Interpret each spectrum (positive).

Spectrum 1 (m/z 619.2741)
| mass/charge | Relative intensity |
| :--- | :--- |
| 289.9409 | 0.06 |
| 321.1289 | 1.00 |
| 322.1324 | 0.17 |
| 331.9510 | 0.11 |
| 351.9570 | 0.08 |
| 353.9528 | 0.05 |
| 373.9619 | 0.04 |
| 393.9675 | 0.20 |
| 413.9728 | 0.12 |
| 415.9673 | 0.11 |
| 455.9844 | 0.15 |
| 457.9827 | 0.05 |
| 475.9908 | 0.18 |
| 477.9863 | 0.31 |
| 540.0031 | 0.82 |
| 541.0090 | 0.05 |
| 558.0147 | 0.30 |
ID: Tentative composition C30H44NaO12+. Another ion of the same compound would help confirm this. Some main peaks are unassigned, so the spectrum may be mixed. Elutes at 192 s.

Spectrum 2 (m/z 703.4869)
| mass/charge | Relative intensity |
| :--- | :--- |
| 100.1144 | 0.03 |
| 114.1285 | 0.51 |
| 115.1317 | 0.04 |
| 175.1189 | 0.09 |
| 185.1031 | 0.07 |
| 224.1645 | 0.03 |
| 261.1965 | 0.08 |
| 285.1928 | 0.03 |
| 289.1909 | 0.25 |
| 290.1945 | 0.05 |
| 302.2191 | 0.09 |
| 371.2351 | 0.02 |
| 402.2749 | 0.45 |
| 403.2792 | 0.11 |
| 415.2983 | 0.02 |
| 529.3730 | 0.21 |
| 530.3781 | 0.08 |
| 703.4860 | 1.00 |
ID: Tentative composition C36H63N8O6+. Confidence 0.67. Elutes at 213 s.
Peak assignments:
703.4860: C36H63N8O6+ precursor
402.2749: C23H36N3O3+
302.2191: C13H28N5O3+
289.1909: C17H25N2O2+
285.1928: C13H25N4O3+
261.1965: C16H25N2O+
224.1645: C13H22NO2+
185.1031: C7H13N4O2+
175.1189: C6H15N4O2+
114.1285: C7H16N+
Possible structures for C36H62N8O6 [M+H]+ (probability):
CCC(C)C(C(=O)NC(CCCN=C(N)N)C(=O)O)N(C)C(=O)C(CC(C)C)NC(=O)C(Cc1ccccc1)NC(=O)C(CC(C)C)N(C)C: 0.17
not listed: 0.83

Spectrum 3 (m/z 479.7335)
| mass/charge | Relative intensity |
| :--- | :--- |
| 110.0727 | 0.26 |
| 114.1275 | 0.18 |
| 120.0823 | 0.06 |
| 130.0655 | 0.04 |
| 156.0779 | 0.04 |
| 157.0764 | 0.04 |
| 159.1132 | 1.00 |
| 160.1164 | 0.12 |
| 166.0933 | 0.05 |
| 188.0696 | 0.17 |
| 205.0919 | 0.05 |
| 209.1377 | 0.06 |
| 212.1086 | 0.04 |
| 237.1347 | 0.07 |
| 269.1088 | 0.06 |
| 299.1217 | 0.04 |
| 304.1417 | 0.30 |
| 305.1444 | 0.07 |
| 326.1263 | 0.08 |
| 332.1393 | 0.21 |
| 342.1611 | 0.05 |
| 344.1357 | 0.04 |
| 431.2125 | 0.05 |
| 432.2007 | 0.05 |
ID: Low-mass fragments fit 159.1132 C7H15N2O2+, 114.1275 C7H16N+. No formula scored well. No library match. Elutes at 237 s.

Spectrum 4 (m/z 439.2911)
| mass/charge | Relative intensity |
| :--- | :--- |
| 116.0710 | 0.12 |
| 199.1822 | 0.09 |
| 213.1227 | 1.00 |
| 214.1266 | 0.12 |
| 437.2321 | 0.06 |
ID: [M+H]+ of C22H38N4O5; a weak lead is CCC(C)C(N)C(=O)NC(CC(C)C)C(=O)N1CCCC1C(=O)N1CCCC1C(=O)O or something close to it. Confidence 0.51. Elutes at 170 s.
Peak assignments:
213.1227: C10H17N2O3+
116.0710: C5H10NO2+
Possible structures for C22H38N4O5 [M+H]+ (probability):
CCC(C)C(N)C(=O)NC(CC(C)C)C(=O)N1CCCC1C(=O)N1CCCC1C(=O)O: 0.15
CCC(C)C(NC(=O)C(N)CC(C)C)C(=O)N1CCCC1C(=O)N1CCCC1C(=O)O (in silico): 0.06
CC(C)CC(N)C(=O)NC(CC(C)C)C(=O)N1CCCC1C(=O)N1CCCC1C(=O)O (in silico): 0.05
CCC(C)C(N)C(=O)NC(C(=O)N1CCCC1C(=O)N1CCCC1C(=O)O)C(C)CC (in silico): 0.04
not listed: 0.70

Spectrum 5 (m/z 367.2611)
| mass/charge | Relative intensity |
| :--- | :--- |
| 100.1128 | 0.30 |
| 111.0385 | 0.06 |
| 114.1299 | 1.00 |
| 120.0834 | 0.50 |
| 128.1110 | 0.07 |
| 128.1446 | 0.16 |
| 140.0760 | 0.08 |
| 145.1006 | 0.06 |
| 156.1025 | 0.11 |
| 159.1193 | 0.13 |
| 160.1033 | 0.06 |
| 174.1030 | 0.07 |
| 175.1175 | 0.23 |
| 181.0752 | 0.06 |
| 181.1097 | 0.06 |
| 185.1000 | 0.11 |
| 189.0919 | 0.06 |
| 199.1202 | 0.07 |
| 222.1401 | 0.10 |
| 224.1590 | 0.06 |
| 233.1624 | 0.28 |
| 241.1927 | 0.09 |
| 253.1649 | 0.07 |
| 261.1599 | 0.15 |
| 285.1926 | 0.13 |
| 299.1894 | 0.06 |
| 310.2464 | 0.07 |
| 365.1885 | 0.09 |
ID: Low-mass fragments fit 156.1025 C8H14NO2+, 145.1006 C11H13+, 100.1128 C6H14N+. No formula scored well. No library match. Elutes at 237 s.

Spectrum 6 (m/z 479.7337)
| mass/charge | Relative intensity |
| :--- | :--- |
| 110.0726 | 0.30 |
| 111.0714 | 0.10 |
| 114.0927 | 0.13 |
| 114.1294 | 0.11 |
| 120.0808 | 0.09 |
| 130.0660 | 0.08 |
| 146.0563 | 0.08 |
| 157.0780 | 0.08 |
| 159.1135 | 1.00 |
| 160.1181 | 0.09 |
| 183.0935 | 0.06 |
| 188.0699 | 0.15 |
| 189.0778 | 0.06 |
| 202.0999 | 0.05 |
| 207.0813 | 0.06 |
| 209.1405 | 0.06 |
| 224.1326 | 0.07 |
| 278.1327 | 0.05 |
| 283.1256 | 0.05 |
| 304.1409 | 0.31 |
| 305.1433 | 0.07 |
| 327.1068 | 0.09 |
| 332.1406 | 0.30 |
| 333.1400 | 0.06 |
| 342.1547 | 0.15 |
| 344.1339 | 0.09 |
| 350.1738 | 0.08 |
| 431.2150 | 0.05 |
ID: Low-mass fragments fit 130.0660 C9H8N+, 120.0808 C8H10N+. No formula scored well. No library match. Elutes at 238 s.

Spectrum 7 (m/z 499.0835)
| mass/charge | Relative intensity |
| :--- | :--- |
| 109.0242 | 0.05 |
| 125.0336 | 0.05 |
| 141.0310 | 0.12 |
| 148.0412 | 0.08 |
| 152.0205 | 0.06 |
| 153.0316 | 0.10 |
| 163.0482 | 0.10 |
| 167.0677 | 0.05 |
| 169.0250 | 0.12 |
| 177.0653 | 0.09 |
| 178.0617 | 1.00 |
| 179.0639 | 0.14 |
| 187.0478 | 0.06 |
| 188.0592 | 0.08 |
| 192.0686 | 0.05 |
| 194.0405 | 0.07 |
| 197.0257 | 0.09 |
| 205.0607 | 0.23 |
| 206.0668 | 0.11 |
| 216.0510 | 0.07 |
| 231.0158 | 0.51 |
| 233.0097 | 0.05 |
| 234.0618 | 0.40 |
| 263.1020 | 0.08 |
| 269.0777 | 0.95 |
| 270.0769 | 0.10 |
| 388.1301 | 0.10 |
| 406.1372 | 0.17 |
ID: Reads as calcium adduct ion (CaC16H24N2O12Na+). Confidence 0.50. Elutes at 181 s.

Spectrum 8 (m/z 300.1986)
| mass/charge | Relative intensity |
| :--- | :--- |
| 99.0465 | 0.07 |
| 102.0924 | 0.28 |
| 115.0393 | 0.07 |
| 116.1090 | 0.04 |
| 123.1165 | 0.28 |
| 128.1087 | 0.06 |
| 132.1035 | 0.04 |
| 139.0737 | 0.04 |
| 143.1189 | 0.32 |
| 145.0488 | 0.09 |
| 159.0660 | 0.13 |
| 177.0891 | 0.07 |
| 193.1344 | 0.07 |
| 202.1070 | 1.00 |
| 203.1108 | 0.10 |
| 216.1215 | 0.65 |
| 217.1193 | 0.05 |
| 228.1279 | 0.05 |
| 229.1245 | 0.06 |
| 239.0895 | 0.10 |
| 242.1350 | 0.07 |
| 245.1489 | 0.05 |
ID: Low-mass fragments fit 123.1165 C9H15+, 102.0924 C5H12NO+. No formula scored well. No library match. Elutes at 173 s.

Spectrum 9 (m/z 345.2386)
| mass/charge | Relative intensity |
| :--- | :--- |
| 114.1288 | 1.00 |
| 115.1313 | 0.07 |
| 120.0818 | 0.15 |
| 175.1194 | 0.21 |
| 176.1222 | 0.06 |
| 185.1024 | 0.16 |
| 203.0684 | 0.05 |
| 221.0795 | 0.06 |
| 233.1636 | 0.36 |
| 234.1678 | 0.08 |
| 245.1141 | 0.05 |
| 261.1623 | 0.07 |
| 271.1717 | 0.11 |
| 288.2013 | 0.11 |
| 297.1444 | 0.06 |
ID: Low-mass fragments fit 120.0818 C8H10N+, 114.1288 C7H16N+. No formula scored well. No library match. Elutes at 197 s.

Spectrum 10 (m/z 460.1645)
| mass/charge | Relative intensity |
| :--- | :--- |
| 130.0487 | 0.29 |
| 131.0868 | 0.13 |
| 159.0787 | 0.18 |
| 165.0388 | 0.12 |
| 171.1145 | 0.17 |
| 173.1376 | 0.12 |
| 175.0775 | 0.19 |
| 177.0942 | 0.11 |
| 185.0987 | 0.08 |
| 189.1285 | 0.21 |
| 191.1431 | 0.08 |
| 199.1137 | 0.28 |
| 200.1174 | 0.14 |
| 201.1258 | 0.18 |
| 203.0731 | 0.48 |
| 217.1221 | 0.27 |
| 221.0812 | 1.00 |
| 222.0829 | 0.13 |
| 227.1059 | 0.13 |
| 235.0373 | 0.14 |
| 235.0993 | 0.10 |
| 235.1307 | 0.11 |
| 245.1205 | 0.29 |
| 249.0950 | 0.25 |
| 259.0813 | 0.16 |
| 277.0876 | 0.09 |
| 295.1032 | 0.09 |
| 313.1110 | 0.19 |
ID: Tentative composition C20H30NO9S+. Confidence 0.51. Elutes at 172 s.
Peak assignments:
313.1110: C15H21O5S+
295.1032: C11H19O9+
277.0876: C18H13O3+
259.0813: C11H15O7+
249.0950: C14H17O2S+
245.1205: C12H21O3S+
227.1059: C15H15O2+
221.0812: C12H13O4+
217.1221: C14H17O2+
191.1431: C13H19O+
189.1285: C13H17O+
185.0987: C10H17OS+
177.0942: C8H17O2S+
165.0388: C5H9O6+

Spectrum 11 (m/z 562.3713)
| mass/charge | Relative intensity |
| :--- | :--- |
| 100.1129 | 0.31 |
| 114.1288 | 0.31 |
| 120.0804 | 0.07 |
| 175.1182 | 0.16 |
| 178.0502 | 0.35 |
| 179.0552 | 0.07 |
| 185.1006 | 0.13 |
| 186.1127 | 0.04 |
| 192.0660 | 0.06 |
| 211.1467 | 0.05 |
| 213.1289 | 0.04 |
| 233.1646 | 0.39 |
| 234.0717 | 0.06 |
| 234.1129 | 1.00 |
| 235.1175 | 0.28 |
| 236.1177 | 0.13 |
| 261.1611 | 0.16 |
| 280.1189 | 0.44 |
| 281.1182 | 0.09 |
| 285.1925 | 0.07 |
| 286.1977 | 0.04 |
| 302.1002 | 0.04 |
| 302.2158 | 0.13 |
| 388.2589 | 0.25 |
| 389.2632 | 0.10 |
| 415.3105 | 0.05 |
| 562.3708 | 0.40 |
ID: Low-mass fragments fit 120.0804 C8H10N+, 114.1288 C7H16N+, 100.1129 C6H14N+. No formula scored well. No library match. Elutes at 213 s.

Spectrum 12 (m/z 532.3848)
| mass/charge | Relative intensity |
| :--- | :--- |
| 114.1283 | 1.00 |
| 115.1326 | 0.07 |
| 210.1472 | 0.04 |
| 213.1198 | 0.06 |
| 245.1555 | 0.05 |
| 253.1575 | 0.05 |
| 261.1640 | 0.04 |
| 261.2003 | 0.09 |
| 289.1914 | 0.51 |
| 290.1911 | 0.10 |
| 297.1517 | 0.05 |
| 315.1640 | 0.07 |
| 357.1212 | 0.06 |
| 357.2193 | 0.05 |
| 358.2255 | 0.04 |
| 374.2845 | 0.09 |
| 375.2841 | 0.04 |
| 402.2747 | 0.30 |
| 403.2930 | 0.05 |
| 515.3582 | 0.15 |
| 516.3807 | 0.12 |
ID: Precursor loses NH3 to 515.3582. Low-mass fragments fit 114.1283 C7H16N+. No formula scored well. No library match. Elutes at 199 s.

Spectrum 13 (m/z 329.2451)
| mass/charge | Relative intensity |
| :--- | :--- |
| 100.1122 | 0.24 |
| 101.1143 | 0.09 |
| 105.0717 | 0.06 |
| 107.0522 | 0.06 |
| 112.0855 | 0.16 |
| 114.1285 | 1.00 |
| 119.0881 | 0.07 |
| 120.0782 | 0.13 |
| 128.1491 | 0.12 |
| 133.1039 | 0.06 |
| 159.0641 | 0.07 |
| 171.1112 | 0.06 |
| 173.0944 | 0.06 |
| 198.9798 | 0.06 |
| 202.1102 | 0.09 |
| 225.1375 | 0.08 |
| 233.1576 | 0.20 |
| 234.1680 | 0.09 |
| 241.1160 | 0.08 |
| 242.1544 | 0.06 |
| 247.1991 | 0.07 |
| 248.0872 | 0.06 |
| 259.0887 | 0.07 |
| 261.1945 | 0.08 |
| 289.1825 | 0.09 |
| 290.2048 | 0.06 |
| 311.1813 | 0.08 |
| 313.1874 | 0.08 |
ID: Low-mass fragments fit 114.1285 C7H16N+, 100.1122 C6H14N+. No formula scored well. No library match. Elutes at 226 s.

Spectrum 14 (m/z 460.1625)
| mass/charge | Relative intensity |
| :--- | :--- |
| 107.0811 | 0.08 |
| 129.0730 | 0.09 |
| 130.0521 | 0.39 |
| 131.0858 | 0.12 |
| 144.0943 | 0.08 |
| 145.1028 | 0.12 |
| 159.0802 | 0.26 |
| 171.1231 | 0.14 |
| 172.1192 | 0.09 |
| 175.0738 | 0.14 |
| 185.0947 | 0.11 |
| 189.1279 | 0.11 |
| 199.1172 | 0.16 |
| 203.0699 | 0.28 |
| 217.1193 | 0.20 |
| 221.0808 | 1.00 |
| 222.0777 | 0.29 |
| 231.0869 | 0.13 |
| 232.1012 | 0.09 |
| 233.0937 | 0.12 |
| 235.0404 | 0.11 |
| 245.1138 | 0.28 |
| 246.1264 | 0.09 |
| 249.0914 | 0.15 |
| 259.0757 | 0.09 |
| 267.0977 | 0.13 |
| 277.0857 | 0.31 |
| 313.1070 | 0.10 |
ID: Tentative composition C20H30NO9S+. Confidence 0.51. Elutes at 180 s.
Peak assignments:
313.1070: C18H17O5+
277.0857: C18H13O3+
249.0914: C17H13O2+
232.1012: C10H18NO3S+
231.0869: C10H15O6+
222.0777: C11H12NO4+
221.0808: C12H13O4+
203.0699: C12H11O3+
189.1279: C13H17O+
159.0802: C11H11O+
131.0858: C10H11+
129.0730: C7H13S+

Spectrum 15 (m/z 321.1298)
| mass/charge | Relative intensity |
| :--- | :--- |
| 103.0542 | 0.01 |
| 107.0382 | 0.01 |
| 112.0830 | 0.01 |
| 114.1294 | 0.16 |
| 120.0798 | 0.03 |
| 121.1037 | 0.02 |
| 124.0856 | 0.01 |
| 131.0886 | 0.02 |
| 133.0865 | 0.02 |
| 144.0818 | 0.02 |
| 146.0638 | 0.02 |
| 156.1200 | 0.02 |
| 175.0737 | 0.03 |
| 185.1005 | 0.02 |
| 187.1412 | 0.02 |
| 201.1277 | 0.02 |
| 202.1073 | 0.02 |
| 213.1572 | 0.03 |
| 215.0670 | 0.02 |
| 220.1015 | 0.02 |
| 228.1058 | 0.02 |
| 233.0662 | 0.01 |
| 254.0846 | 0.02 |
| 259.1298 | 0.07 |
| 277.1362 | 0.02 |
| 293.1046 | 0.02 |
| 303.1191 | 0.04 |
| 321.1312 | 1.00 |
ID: Precursor loses H2O to 303.1191, C6H10O4 to 175.0737. Low-mass fragments fit 133.0865 C6H13O3+, 103.0542 C8H7+. No formula scored well. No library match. Elutes at 187 s.

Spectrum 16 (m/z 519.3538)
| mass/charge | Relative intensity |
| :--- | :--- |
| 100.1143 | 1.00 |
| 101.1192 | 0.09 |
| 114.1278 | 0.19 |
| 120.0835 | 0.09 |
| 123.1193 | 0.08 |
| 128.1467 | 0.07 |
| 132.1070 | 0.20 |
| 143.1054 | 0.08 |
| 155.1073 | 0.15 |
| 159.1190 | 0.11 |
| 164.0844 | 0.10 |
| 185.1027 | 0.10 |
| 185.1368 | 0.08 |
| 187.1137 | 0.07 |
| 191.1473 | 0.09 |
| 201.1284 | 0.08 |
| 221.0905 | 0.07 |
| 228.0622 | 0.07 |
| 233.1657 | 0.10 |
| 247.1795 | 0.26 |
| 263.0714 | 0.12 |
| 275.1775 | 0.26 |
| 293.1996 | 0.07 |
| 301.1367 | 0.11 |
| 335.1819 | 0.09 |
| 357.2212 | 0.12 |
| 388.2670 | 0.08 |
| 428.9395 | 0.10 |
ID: Low-mass fragments fit 155.1073 C9H15O2+, 114.1278 C7H16N+. No formula scored well. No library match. Elutes at 245 s.

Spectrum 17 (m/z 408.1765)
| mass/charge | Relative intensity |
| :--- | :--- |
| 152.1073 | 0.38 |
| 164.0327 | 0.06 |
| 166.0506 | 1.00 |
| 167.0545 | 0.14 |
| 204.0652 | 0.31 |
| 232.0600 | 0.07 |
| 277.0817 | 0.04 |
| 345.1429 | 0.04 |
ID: Tentative composition C19H26N3O7+. Confidence 0.60. Elutes at 187 s.
Peak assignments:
277.0817: C13H13N2O5+
232.0600: C12H10NO4+
204.0652: C11H10NO3+
166.0506: C8H8NO3+
152.1073: C9H14NO+

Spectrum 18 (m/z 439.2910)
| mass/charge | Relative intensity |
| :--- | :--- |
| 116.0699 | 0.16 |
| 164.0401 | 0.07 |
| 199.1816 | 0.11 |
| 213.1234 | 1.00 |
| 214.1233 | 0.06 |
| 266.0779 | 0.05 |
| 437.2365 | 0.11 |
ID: [M+H]+ of C22H38N4O5; a weak lead is CCC(C)C(N)C(=O)NC(CC(C)C)C(=O)N1CCCC1C(=O)N1CCCC1C(=O)O or something close to it. Class: Polypeptides. Confidence 0.50. Elutes at 171 s.
Peak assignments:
214.1233: C14H16NO+
213.1234: C10H17N2O3+
199.1816: C11H23N2O+
116.0699: C5H10NO2+
Possible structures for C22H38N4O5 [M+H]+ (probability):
CCC(C)C(N)C(=O)NC(CC(C)C)C(=O)N1CCCC1C(=O)N1CCCC1C(=O)O: 0.15
CCC(C)C(NC(=O)C(N)CC(C)C)C(=O)N1CCCC1C(=O)N1CCCC1C(=O)O (in silico): 0.06
CC(C)CC(N)C(=O)NC(CC(C)C)C(=O)N1CCCC1C(=O)N1CCCC1C(=O)O (in silico): 0.05
CCC(C)C(N)C(=O)NC(C(=O)N1CCCC1C(=O)N1CCCC1C(=O)O)C(C)CC (in silico): 0.04
not listed: 0.70

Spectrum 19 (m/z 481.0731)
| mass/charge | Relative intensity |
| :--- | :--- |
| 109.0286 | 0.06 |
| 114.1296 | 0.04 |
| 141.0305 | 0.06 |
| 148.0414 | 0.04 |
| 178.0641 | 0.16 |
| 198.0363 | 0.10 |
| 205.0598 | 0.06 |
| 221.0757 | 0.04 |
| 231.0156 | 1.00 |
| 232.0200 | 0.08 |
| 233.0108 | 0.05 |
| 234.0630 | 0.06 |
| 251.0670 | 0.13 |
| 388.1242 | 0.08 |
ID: Ion C20H21N2O8S2+, likely [M+H]+ of C20H20N2O8S2; structure open. Confidence 0.79. Elutes at 248 s.
Peak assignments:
231.0156: C9H11O3S2+
221.0757: C11H13N2OS+
141.0305: C5H5N2O3+
109.0286: C6H5O2+
Possible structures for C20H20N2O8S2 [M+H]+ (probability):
Gliovirin, COc1ccc(C2SSC34CC56OC5C=CC(O)C6ON3C(=O)C2NC4=O)c(O)c1OC: 0.17
COc1ccc(C2SC3NC(=O)C4(CC56OC5C=CC(O)C6ON4C3=O)S2)c(O)c1OC: 0.06
not listed: 0.77

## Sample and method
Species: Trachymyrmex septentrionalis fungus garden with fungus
Acquired on: maXis
Study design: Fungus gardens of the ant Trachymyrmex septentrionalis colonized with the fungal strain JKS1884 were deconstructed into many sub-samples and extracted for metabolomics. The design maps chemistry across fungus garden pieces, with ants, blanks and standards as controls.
Strain: JKS1884
Extract: dichloromethane-methanol 2:1
Material: fungus garden
Method: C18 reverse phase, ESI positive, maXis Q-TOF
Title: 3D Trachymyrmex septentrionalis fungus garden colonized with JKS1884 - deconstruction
